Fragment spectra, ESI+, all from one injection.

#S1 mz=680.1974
tall (above 25% of base peak) at m/z 680.1971 [C34H34NO14+ (precursor)].
medium (5-25%) at m/z 328.1176 [C18H18NO5+]	506.1462 [C27H24NO9+]	634.1935 [C33H32NO12+].
short (below 5%) at m/z 64.0949	100.1248	161.1706	199.0124 [C7H5NO6+•]	207.0888 [C11H13NO3+•]	304.9962	309.1382	312.8558	399.1280 [C18H23O10+]	412.1765 [C23H26NO6+]	538.0147	662.1862 [C34H32NO13+].
Call: Ion formula probably C34H34NO14+. Observed at 4.0 min.

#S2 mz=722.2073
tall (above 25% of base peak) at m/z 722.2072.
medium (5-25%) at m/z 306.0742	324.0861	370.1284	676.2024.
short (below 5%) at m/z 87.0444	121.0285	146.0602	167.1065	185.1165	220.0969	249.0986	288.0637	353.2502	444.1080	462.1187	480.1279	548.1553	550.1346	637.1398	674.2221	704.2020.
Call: Mass differences fit CH2O2 to 676.2024. By mass alone: 87.0444 C4H7O2+. Formula: undetermined. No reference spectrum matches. Observed at 4.1 min.

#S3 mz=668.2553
tall (above 25% of base peak) at m/z 121.0286 [C7H5O2+]	121.0649 [C8H9O+]	131.0492 [C9H7O+]	149.0597 [C9H9O2+].
medium (5-25%) at m/z 93.0703 [C7H9+]	173.0448 [C7H9O5+]	269.0803 [C16H13O4+]	287.0912 [C16H15O5+]	293.1021 [C15H17O6+].
short (below 5%) at m/z 167.0706 [C9H11O3+]	311.1126 [C15H19O7+]	332.1493 [C18H22NO5+].
Call: Ion formula probably C31H42NO15+. Observed at 4.2 min.

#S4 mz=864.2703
tall (above 25% of base peak) at m/z 328.1185 [C18H18NO5+]	864.2703 [C41H47NNaO18+ (precursor)].
medium (5-25%) at m/z 650.1868	668.1981	846.2603 [C41H45NNaO17+].
short (below 5%) at m/z 98.0801	105.9508	131.0488 [C9H7O+]	132.8662	197.2342	207.0882	240.1919	374.9717	383.0012	468.6573	512.1604	529.3827	578.7979	747.2670	802.2640	820.2927.
Call: Ion formula probably C41H47NNaO18+. Another ion of the same compound would help confirm this. Observed at 4.3 min.

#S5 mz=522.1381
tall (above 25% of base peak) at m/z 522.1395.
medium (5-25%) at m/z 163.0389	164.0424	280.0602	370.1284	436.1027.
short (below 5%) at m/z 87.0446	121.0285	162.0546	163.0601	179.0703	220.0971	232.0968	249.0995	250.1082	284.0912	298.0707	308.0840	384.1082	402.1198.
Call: By mass alone: 87.0446 C4H7O2+. Formula candidates: C27H24NO10+ (score 0.16, explains 93%). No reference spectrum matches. Observed at 4.4 min.

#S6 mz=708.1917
tall (above 25% of base peak) at m/z 356.1126 [C19H18NO6+]	708.1916 [C35H34NO15+ (precursor)].
medium (5-25%) at m/z 121.0648 [C8H9O+]	131.0494 [C9H7O+]	149.0596 [C9H9O2+]	472.1395 [C27H22NO7+]	534.1387 [C28H24NO10+]	646.1917 [C34H32NO12+]	662.1871 [C34H32NO13+].
short (below 5%) at m/z 165.0910 [C10H13O2+]	183.1014 [C10H15O3+]	201.1115 [C10H17O4+]	235.0827 [C9H15O7+]	245.7603	284.0921 [C16H14NO4+]	312.1221 [C18H18NO4+]	426.8245	490.1500 [C27H24NO8+]	516.1301 [C28H22NO9+]	618.1948	674.2349	690.1820 [C35H32NO14+].
Call: Ion formula probably C35H34NO15+. Observed at 4.4 min.

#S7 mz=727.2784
tall (above 25% of base peak) at m/z 513.1941 [C22H34NaO12+]	531.2035 [C22H36NaO13+]	727.2785 [C32H48NaO17+ (precursor)].
short (below 5%) at m/z 259.0427 [C8H12NaO8+]	262.7356	312.9972	430.3268.
Call: Ion formula probably C32H48NaO17+. Observed at 4.5 min.

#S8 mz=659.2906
tall (above 25% of base peak) at m/z 121.0649 [C8H9O+]	131.0492 [C9H7O+]	149.0597 [C9H9O2+]	169.1222 [C10H17O2+]	187.1330 [C10H19O3+].
medium (5-25%) at m/z 81.0705 [C6H9+]	93.0704 [C7H9+]	103.0546 [C8H7+]	123.1170 [C9H15+]	151.1117 [C10H15O+]	335.1852 [C19H27O5+].
short (below 5%) at m/z 127.0389 [C6H7O3+].
Call: Ion formula probably C31H47O15+. Observed at 4.5 min.

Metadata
Species: Vitex agnus-castus
Instrument: Orbitrap Fusion
Run details: setting: botanical garden, adult live plants; material: leaf
Project: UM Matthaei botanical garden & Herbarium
